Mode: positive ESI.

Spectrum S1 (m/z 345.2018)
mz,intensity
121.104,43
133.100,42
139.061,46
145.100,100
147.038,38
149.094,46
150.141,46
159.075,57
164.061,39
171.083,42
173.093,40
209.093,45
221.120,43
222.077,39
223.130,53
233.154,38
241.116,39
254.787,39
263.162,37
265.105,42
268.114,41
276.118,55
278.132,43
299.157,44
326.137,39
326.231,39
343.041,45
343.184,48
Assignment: Tentative composition C19H30NaO4+. Another ion of the same compound would help confirm this. Eluted at 3.9 min.

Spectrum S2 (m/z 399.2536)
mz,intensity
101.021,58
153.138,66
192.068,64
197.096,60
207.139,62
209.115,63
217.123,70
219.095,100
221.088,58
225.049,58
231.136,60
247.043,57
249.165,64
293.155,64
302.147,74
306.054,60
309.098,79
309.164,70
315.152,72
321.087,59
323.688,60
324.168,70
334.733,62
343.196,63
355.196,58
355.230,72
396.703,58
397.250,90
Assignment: Tentative composition C25H35O4+. This scan alone may not settle the call. Eluted at 4.1 min.

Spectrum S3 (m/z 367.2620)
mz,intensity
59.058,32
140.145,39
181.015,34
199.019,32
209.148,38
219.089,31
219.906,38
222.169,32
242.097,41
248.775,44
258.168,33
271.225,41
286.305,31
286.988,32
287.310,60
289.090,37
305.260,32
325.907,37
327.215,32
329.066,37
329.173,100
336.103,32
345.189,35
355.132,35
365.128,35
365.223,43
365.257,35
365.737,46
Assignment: Tentative composition C23H36NaO2+. Another ion of the same compound would help confirm this. Eluted at 7.5 min.

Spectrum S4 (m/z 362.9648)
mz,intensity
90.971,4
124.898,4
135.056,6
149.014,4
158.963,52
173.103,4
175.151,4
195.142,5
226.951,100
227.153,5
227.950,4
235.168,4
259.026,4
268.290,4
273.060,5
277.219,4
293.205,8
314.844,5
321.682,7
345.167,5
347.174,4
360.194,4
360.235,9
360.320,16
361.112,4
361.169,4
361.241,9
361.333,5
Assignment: Likely inorganic or metal-containing ion. Eluted at 10.7 min.

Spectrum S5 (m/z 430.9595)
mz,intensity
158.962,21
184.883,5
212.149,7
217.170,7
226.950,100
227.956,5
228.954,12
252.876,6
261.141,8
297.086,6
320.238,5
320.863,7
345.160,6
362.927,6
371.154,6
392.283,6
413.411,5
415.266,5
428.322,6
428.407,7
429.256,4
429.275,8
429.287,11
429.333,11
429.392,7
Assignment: Likely inorganic or metal-containing ion. This scan alone may not settle the call. Eluted at 10.8 min.

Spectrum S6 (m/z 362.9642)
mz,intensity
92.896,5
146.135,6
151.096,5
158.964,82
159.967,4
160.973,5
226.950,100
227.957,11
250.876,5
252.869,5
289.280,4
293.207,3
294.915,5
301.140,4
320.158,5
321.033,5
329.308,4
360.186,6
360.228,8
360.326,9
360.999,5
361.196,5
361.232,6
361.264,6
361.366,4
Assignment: Likely inorganic or metal-containing ion. Eluted at 11.2 min.

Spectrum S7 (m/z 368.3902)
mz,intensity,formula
184.885,14,
206.048,14,
252.871,10,
261.057,13,
268.319,13,
282.313,98,C19H40N+
283.320,32,
284.314,14,
287.903,10,
298.315,24,
299.205,12,
308.329,47,C21H42N+
322.910,13,
323.020,12,
324.338,11,
325.184,11,
326.341,100,C21H44NO+
327.347,22,
335.266,11,
352.353,13,C23H46NO+
366.196,11,
366.230,12,
366.371,10,
Assignment: Tentative composition C24H50NO+. This scan alone may not settle the call. Eluted at 11.3 min.

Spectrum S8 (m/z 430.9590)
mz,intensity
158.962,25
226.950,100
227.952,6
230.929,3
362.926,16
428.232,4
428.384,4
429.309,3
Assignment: Likely inorganic or metal-containing ion. Eluted at 11.3 min.

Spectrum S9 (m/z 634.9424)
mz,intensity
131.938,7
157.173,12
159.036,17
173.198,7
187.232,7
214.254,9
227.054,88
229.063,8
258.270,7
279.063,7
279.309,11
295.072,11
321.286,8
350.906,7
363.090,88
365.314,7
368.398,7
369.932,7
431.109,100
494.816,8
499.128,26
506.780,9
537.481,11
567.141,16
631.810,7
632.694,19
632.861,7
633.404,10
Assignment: Likely inorganic or metal-containing ion. This scan alone may not settle the call. Eluted at 11.6 min.

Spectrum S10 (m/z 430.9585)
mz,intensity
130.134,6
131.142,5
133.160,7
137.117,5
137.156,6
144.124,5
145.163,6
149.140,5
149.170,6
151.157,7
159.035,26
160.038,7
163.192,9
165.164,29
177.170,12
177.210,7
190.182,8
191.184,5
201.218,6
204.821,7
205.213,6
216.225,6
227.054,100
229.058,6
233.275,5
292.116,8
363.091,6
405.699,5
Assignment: Likely inorganic or metal-containing ion. This scan alone may not settle the call. Eluted at 11.7 min.

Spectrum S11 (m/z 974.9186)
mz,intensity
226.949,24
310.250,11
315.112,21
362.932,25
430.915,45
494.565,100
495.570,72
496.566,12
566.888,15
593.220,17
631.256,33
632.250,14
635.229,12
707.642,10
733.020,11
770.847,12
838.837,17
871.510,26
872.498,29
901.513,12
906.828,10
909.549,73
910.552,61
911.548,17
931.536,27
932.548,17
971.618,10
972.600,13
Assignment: Tentative composition C62H120NO6+. This scan alone may not settle the call. Some main peaks are unassigned, so the spectrum may be mixed. Eluted at 12.0 min.

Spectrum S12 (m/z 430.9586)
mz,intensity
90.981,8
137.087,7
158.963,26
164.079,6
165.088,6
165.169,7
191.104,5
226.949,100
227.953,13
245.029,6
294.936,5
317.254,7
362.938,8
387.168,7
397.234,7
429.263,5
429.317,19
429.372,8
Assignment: Likely inorganic or metal-containing ion. Eluted at 12.4 min.

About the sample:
Organism or sample type: Cyanobacteria
MS platform: maXis
Preparation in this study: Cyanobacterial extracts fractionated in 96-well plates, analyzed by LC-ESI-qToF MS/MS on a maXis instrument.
Method: LC-ESI-qToF MS/MS, maXis
Title: Cyanobacteria
Repository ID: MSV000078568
